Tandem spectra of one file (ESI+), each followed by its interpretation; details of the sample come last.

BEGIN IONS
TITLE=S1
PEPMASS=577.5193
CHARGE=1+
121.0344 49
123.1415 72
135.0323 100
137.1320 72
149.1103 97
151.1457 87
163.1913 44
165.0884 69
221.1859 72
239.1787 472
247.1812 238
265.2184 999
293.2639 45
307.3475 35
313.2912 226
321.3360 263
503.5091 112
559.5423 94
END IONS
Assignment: Best ion formula, uncertain: C37H69O4+. Confidence 0.59. Retention 1407 s.
Annotated peaks: 137.1320 C10H17+; 265.2184 C17H29O2+; 313.2912 C23H37+

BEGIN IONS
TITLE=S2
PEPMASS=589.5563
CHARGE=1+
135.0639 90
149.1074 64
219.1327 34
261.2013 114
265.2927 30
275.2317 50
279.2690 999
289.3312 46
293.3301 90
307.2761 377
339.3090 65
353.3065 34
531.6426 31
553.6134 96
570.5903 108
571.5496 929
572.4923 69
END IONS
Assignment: Best ion formula, uncertain: C39H73O3+. Confidence 0.83. Retention 1391 s.
Annotated peaks: 279.2690 C19H35O+; 571.5496 C39H71O2+ (H2O lost)

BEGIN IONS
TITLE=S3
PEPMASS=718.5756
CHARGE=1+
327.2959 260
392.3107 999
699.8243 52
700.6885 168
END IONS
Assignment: Best ion formula, uncertain: C40H81NO7P+. Class: Glycerophospholipids. Confidence 0.77. Retention 1404 s.

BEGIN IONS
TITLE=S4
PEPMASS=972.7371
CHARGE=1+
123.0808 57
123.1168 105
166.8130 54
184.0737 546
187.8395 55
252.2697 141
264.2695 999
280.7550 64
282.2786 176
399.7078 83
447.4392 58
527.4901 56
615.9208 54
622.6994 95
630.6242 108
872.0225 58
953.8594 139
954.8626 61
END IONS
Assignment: Small ions: 123.1168 C9H15+, 123.0808 C8H11O+. Retention 1395 s.

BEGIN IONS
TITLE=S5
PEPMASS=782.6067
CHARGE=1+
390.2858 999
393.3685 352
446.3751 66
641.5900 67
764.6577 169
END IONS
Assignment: Best ion formula, uncertain: C45H85NO7P+. Retention 1404 s.

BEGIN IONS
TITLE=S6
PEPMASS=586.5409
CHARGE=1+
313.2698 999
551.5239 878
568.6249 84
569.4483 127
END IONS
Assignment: The ion is C35H72NO5+. A better scan would help confirm this. Much of the strong signal is not assigned to this ion. Retention 1406 s.

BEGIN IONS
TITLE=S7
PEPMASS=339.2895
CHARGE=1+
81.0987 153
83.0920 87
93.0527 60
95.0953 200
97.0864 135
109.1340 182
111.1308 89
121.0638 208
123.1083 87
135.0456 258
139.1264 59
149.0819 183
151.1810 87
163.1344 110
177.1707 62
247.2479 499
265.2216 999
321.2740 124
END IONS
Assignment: Best ion formula, uncertain: C21H39O3+. A better scan would help confirm this. Much of the strong signal is not assigned to this ion. Retention 1409 s.

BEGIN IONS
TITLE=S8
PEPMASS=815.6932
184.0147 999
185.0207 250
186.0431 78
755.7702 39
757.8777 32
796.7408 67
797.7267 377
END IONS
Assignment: A weak lead: SM 42:2;O2, C47H93N2O6P, [M+H]+. The selected precursor is its M+2 isotope peak. Confidence 0.51. Retention 1423 s.

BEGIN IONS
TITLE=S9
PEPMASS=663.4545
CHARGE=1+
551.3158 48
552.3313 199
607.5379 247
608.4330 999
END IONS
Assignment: The ion is C42H64O4P+. A better scan would help confirm this. Retention 1414 s.

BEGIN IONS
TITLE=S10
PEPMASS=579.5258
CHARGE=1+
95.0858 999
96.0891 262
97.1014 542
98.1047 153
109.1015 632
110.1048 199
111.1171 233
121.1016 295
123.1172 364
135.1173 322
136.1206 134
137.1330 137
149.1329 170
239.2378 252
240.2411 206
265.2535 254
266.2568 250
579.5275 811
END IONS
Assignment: Small ions: 149.1329 C11H17+, 137.1330 C10H17+, 135.1173 C10H15+, 123.1172 C9H15+, 121.1016 C9H13+, 111.1171 C8H15+, 109.1015 C8H13+, 97.1014 C7H13+, 95.0858 C7H11+. Ranked ion formulas (unconfirmed): C39H67N2O+, score 0.10. Retention 1412 s.

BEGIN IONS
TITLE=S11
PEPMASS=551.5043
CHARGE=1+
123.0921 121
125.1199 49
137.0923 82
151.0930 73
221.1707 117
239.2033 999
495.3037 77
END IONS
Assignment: The ion is C35H67O4+. A better scan would help confirm this. Much of the strong signal is not assigned to this ion. Retention 1405 s.

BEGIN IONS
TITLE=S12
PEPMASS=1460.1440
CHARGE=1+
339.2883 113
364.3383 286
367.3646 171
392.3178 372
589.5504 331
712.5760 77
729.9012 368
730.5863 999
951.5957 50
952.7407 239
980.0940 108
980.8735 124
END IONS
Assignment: The ion is C82H161N2O14P2+. Another ion of the same compound would help confirm this. Much of the strong signal is not assigned to this ion. Retention 1400 s.

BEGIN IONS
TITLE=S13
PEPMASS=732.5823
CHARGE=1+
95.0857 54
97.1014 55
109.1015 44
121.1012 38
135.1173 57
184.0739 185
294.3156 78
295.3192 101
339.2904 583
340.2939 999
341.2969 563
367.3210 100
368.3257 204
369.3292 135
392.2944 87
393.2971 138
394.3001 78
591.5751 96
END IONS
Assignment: Best ion formula, uncertain: C41H81NO7P+. Class: Glycerophospholipids. The selected precursor is its M+2 isotope peak. Confidence 0.89. Retention 1397 s.

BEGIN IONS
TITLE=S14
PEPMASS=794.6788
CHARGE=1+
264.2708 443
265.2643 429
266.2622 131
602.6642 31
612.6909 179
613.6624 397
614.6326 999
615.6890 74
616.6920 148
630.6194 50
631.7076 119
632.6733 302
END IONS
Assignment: Best ion formula, uncertain: C48H90NO7+. The selected precursor is its M+2 isotope peak. Retention 1421 s.

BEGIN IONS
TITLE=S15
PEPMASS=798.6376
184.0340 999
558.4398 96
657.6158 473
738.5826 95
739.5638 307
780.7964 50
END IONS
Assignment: Best ion formula, uncertain: C46H89NO7P+. A better scan would help confirm this. Much of the strong signal is not assigned to this ion. Retention 1388 s.

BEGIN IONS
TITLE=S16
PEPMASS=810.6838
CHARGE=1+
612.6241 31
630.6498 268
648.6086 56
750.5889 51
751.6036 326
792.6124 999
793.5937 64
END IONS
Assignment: Best ion formula, uncertain: C48H92NO8+. Much of the strong signal is not assigned to this ion. Retention 1420 s.

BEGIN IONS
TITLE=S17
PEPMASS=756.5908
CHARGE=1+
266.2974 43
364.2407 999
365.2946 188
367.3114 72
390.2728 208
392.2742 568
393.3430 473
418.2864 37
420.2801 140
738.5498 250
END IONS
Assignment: Best ion formula, uncertain: C43H83NO7P+. A better scan would help confirm this. Confidence 0.84. Retention 1408 s.
Annotated peaks: 365.2946 C22H39NO3+•

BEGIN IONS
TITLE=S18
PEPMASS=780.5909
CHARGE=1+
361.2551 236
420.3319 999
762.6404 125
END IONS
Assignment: Best ion formula, uncertain: C45H83NO7P+. Retention 1398 s.

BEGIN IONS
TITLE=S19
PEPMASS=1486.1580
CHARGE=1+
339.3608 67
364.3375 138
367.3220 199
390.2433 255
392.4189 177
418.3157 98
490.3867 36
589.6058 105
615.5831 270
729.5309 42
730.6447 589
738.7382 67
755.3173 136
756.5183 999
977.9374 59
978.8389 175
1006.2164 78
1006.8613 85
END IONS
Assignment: Best ion formula, uncertain: C82H164N2NaO14P2+. Another ion of the same compound would help confirm this. Much of the strong signal is not assigned to this ion. Retention 1393 s.

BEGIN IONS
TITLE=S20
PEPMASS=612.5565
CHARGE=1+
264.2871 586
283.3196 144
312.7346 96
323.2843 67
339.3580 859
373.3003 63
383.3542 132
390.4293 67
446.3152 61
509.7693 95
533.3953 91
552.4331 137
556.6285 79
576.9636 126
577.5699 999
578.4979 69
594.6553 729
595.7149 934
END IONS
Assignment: Best ion formula, uncertain: C37H74NO5+. Much of the strong signal is not assigned to this ion. Retention 1407 s.

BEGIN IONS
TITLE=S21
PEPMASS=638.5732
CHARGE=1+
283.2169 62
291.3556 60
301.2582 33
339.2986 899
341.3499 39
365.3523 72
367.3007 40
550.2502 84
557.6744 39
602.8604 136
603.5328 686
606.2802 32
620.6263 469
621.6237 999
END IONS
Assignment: Best ion formula, uncertain: C39H76NO5+. Much of the strong signal is not assigned to this ion. Retention 1420 s.

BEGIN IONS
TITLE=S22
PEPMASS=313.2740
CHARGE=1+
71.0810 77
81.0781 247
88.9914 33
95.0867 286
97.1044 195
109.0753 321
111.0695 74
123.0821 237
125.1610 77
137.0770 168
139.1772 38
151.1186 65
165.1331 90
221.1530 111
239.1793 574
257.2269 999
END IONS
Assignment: Best ion formula, uncertain: C19H37O3+. Much of the strong signal is not assigned to this ion. Retention 1406 s.

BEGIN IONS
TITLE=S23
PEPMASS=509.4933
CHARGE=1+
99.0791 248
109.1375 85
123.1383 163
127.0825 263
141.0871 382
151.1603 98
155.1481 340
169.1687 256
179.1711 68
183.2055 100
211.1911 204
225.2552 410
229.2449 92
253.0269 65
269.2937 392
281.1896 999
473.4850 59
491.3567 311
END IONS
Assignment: Best ion formula, uncertain: C33H65O3+. A better scan would help confirm this. Much of the strong signal is not assigned to this ion. Retention 1404 s.

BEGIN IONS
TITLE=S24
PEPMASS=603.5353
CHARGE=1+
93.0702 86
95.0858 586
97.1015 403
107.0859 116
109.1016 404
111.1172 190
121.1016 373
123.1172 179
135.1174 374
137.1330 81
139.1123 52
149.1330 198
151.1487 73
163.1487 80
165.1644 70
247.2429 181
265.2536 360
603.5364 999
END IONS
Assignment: Likely formula C39H72O5 ([M+H-H2O]+, ion C39H71O4+). Confidence 0.87. Retention 1412 s.
Annotated peaks: 93.0702 C7H9+; 95.0858 C7H11+; 97.1015 C7H13+; 107.0859 C8H11+; 109.1016 C8H13+; 111.1172 C8H15+; 121.1016 C9H13+; 123.1172 C9H15+; 135.1174 C10H15+; 137.1330 C10H17+; 139.1123 C9H15O+; 149.1330 C11H17+; 151.1487 C11H19+; 163.1487 C12H19+; 165.1644 C12H21+; 247.2429 C18H31+; 265.2536 C18H33O+; 603.5364 precursor

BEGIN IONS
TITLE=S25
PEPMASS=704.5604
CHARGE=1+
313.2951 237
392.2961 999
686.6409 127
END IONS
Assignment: Best ion formula, uncertain: C39H79NO7P+. A better scan would help confirm this. Retention 1390 s.

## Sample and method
Organism or sample type: Homo sapiens
Mass spectrometer: LTQ Orbitrap Velos
Preparation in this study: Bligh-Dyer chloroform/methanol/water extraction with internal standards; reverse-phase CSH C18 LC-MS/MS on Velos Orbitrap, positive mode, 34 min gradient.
Strain: HEK293T-ACE2
Material: cells
Time: 24 h
Treatment: mock infection
Title: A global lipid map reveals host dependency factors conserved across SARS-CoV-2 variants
